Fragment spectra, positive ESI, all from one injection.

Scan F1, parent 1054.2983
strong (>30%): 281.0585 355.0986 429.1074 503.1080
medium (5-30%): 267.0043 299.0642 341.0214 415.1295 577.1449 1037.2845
Reads as siloxane background ion. This scan alone may not settle the call. (p = 0.93). tR 25.1 min.

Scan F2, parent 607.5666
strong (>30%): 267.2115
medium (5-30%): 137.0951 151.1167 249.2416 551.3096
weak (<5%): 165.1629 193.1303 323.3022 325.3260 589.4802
Best ion formula, uncertain: C39H75O4+. This scan alone may not settle the call. (p = 0.86). tR 25.0 min.
Annotated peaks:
267.2115 C20H27+

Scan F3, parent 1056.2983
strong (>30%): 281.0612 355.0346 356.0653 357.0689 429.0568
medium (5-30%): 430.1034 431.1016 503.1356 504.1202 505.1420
Reads as siloxane background ion. This scan alone may not settle the call. (p = 0.93). tR 25.1 min.

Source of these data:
Mass spectrometer: LTQ Velos ETD
Method: LC-MS/MS lipidomics positive mode
Run type: pooled QC
Project: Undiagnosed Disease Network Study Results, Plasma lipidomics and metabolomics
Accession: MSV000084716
